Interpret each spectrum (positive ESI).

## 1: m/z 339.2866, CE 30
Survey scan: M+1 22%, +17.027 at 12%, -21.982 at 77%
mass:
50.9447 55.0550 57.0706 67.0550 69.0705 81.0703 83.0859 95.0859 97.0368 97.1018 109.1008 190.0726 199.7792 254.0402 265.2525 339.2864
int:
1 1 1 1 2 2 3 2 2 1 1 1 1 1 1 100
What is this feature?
Probably MG O-16:0, C19H40O3, as [M+Na]+. This ion alone may not settle the call. (p = 0.74). RT 11.1 min.

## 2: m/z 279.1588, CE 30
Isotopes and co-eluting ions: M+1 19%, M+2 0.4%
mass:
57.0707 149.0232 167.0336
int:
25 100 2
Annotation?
C16H23O4+; most likely C16H22O4 as [M+H]+. No structure assigned. Likely class: Benzene and substituted derivatives. (p = 1.00). RT 11.1 min.
Chance of each structure for C16H22O4 [M+H]+: Dibutyl phthalate, CCCCOC(=O)c1ccccc1C(=O)OCCCC, p=0.30 | Diisobutyl phthalate, CC(C)COC(=O)c1ccccc1C(=O)OCC(C)C, p=0.11 | not listed, p=0.59

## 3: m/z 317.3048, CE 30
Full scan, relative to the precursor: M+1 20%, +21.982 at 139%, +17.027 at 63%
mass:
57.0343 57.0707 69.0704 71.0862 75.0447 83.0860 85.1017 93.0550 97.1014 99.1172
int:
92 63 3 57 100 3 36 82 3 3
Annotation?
Assigned ions: 93.0550 C3H9O3+, 75.0447 C3H7O2+, 57.0343 C3H5O+. Probably MG O-16:0, C19H40O3, as [M+H]+. (p = 0.80). RT 11.1 min.

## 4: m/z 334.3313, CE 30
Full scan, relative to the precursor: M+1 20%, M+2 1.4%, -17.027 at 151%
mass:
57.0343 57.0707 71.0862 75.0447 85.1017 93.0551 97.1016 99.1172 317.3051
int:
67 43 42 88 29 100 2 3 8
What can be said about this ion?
Fragment formulas: 93.0551 C3H9O3+, 85.1017 C6H13+, 75.0447 C3H7O2+, 71.0862 C5H11+, 57.0707 C4H9+, 57.0343 C3H5O+. Tentatively the lipid MG O-16:0 (C19H40O3, [M+NH4]+). (p = 0.60). RT 11.1 min.

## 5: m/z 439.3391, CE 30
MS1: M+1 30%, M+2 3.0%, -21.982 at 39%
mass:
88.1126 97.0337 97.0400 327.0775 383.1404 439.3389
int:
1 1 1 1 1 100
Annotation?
Composition C24H48NaO5+; not identified further. This ion alone may not settle the call. RT 11.1 min.

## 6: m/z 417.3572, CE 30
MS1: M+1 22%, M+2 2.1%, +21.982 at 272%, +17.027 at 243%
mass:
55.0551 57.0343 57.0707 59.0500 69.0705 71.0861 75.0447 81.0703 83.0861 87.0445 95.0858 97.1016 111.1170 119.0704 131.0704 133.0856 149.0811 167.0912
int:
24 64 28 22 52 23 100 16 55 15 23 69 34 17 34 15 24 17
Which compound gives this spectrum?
C24H49O5+; most likely C24H48O5 as [M+H]+. No structure assigned. Likely class: Glycerolipids. (p = 0.87). RT 11.2 min.
Chance of each structure for C24H48O5 [M+H]+: CCCCCCCCC=CCCCCCCCCOCC(O)COCC(O)CO, p=0.44 | CCCCCCCCC=CCCCCCCCCOC(CO)COCC(O)CO, p=0.12 | not listed, p=0.44

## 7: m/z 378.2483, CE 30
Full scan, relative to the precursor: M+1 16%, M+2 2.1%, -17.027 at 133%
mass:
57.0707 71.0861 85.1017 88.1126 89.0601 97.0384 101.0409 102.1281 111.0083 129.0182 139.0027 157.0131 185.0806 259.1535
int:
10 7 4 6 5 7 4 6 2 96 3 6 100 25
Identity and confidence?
Main product ions: 185.0806 C9H13O4+, 157.0131 C6H5O5+, 129.0182 C5H5O4+, 89.0601 C4H9O2+, 71.0861 C5H11+, 57.0707 C4H9+. [M+NH4]+ of C18H32O7; probably Tributyl citrate, CCCCOC(=O)CC(O)(CC(=O)OCCCC)C(=O)OCCCC or a near isomer. Likely class: Carboxylic acids and derivatives. (p = 0.82). RT 11.2 min.
Chance of each structure for C18H32O7 [M+NH4]+: Tributyl citrate, CCCCOC(=O)CC(O)(CC(=O)OCCCC)C(=O)OCCCC, p=0.39 | tris(2-methylpropyl) 2-hydroxypropane-1,2,3-tricarboxylate, CC(C)COC(=O)CC(O)(CC(=O)OCC(C)C)C(=O)OCC(C)C, p=0.04 | not listed, p=0.57

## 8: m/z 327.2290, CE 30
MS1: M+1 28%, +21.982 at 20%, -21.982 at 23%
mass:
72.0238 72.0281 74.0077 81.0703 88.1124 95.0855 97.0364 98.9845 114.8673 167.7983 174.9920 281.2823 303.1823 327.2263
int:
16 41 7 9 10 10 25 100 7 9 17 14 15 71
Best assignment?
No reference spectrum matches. Formula: undetermined. Fragments with one fitting formula: 95.0855 C7H11+, 88.1124 C5H14N+, 81.0703 C6H9+. RT 11.2 min.

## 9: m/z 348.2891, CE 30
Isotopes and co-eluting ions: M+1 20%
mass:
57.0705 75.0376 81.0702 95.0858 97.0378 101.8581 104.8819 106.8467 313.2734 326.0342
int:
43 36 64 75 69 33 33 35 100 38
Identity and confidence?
Fragment formulas: 95.0858 C7H11+, 81.0702 C6H9+. Ion formula probably C22H38NO2+. RT 11.2 min.

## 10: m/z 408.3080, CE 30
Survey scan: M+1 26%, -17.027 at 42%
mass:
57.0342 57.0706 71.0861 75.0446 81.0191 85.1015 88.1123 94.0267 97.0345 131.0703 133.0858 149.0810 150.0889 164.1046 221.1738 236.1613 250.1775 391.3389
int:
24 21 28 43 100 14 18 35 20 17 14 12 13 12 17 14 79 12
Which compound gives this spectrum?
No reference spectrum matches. Formula: undetermined. Fragments with one fitting formula: 133.0858 C6H13O3+, 131.0703 C6H11O3+, 88.1123 C5H14N+, 75.0446 C3H7O2+, 71.0861 C5H11+. RT 11.2 min.

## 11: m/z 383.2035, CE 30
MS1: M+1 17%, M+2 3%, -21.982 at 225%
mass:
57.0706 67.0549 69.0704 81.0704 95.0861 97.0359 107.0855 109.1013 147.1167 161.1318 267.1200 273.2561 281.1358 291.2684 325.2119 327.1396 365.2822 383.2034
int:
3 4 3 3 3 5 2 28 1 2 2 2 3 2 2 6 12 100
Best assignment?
Likely Tributyl citrate, CCCCOC(=O)CC(O)(CC(=O)OCCCC)C(=O)OCCCC (C18H32O7, [M+Na]+). This ion alone may not settle the call. (p = 0.73). RT 11.3 min.

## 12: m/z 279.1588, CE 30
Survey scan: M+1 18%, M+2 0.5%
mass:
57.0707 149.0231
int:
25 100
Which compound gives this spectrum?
Fragments: 149.0231 C8H5O3+, 57.0707 C4H9+. C16H23O4+; most likely C16H22O4 as [M+H]+. No structure assigned. (p = 1.00). RT 11.3 min.
Chance of each structure for C16H22O4 [M+H]+: Dibutyl phthalate, CCCCOC(=O)c1ccccc1C(=O)OCCCC, p=0.30 | Diisobutyl phthalate, CC(C)COC(=O)c1ccccc1C(=O)OCC(C)C, p=0.11 | not listed, p=0.59

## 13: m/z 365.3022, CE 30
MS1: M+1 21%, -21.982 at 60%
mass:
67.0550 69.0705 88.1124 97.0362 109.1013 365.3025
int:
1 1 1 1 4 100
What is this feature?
Probably MG O-18:1, C21H42O3, as [M+Na]+. This ion alone may not settle the call. (p = 0.71). RT 11.3 min.

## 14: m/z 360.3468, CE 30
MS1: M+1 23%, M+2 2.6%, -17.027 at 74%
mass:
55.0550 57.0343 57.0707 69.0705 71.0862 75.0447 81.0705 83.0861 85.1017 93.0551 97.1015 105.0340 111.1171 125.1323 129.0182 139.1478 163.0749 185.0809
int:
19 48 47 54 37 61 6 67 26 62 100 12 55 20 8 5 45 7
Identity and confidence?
Fragment formulas: 97.1015 C7H13+, 93.0551 C3H9O3+, 83.0861 C6H11+. C21H46NO3+; most likely C21H42O3 as [M+NH4]+. No structure assigned. (p = 0.76). RT 11.3 min.

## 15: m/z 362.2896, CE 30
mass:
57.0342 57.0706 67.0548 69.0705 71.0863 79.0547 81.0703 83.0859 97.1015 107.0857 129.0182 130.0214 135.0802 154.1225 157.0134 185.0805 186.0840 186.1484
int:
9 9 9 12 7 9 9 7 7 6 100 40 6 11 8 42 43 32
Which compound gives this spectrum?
Ion formula probably C19H40NO5+. The call may need more than this one scan. (p = 0.70) The spectrum may be mixed. RT 11.3 min.

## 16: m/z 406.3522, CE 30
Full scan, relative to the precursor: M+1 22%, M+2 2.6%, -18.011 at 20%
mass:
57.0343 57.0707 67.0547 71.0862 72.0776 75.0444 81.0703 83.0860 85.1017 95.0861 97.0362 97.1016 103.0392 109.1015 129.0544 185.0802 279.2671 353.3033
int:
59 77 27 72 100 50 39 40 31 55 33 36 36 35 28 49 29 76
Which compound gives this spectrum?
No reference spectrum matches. Formula: undetermined. Fragments with one fitting formula: 97.1016 C7H13+, 95.0861 C7H11+, 83.0860 C6H11+, 81.0703 C6H9+, 75.0444 C3H7O2+. RT 11.3 min.

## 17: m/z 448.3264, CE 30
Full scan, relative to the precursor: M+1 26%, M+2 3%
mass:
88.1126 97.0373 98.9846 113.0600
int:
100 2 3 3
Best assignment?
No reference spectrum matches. Tentative formulas, best first: C23H46NO7+ 0.73. Fragments with one fitting formula: 88.1126 C5H14N+. RT 11.4 min.

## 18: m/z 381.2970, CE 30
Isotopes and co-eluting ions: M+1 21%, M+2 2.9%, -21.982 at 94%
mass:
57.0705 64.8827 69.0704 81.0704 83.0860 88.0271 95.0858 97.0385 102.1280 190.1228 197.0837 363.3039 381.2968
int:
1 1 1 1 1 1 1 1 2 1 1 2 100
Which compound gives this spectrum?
Composition C21H42NaO4+; not identified further. This ion alone may not settle the call. RT 11.4 min.

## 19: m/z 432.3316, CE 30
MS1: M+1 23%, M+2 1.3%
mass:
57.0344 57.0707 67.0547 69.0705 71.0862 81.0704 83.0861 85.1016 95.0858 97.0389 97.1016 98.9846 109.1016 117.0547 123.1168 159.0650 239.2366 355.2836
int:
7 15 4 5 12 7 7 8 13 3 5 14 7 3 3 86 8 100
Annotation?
Assigned ions: 239.2366 C16H31O+, 159.0650 C7H11O4+, 95.0858 C7H11+, 85.1016 C6H13+, 71.0862 C5H11+, 57.0707 C4H9+. Composition C23H46NO6+; not identified further. Likely class: Glycerolipids. (p = 1.00). RT 11.4 min.

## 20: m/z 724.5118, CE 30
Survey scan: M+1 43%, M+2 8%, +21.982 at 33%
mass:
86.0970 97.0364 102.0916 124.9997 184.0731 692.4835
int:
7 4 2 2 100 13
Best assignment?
Ion formula probably C37H75NO10P+. The call may need more than this one scan. (p = 0.80). RT 11.4 min.

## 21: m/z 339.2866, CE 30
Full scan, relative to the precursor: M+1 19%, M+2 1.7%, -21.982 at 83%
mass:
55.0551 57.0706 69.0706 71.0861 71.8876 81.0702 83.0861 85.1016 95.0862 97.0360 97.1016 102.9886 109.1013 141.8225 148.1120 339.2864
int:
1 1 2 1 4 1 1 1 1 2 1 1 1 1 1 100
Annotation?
Composition C19H40NaO3+; not identified further. Likely class: Glycerolipids. This ion alone may not settle the call. (p = 0.98). RT 11.5 min.

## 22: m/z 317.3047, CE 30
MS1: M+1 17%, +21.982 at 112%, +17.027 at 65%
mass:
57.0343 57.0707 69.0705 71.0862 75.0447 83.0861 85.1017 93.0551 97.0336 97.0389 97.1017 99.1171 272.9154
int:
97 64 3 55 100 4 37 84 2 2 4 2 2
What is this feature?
Peaks explained: 93.0551 C3H9O3+, 75.0447 C3H7O2+, 57.0707 C4H9+, 57.0343 C3H5O+. Probably MG O-16:0, C19H40O3, as [M+H]+. (p = 0.80). RT 11.5 min.

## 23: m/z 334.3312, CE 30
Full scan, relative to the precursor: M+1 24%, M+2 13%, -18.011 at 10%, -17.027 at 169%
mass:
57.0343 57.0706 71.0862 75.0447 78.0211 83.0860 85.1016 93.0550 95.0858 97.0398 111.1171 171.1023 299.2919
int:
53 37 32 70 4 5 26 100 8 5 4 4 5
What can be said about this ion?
Peaks explained: 93.0550 C3H9O3+, 75.0447 C3H7O2+, 57.0343 C3H5O+. Tentatively the lipid MG O-16:0 (C19H40O3, [M+NH4]+). (p = 0.60). RT 11.5 min.

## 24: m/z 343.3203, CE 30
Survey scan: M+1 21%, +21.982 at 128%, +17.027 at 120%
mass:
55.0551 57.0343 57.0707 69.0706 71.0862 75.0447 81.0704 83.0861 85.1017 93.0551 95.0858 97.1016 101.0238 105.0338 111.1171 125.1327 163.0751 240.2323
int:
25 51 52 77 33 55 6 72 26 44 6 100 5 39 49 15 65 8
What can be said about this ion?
Main product ions: 97.1016 C7H13+, 83.0861 C6H11+, 75.0447 C3H7O2+, 69.0706 C5H9+. Probably MG O-18:1, C21H42O3, as [M+H]+. (p = 0.75). RT 11.5 min.

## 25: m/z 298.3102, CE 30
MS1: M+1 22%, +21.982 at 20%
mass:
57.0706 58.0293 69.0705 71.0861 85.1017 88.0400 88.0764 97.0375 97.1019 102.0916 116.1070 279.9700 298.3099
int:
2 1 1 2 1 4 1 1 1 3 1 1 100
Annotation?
Fragments: 102.0916 C5H12NO+, 57.0706 C4H9+. C19H40NO+; most likely C19H39NO as [M+H]+. No structure assigned. Likely class: Fatty Acyls. (p = 0.95). RT 11.5 min.
Chance of each structure for C19H39NO [M+H]+: N-methyloctadecanamide, CCCCCCCCCCCCCCCCCC(=O)NC, p=0.44 | not listed, p=0.56

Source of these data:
Sample origin: Mus musculus
Instrument: Thermo Q Exactive Plus Orbitrap
Study design: Mouse N2A cells lacking Piezo1 were transfected with an empty tdTomato vector (mock), TMEM120A or TMEM120B. Lipid profiles were compared to test whether TMEM120A changes cellular lipid content, which could explain its inhibition of PIEZO2 channels.
Sample metadata: material: Neuro2A cells; method: positive ionization, reversed phase lipidomics; time: 48 hours after transfection; strain: N2A Piezo1 knockout cell line; chromatography: Reversed phase; Agilent InfinityLab Poroshell 120 EC-C18 (100 x 3mm,2.7um)
Dataset: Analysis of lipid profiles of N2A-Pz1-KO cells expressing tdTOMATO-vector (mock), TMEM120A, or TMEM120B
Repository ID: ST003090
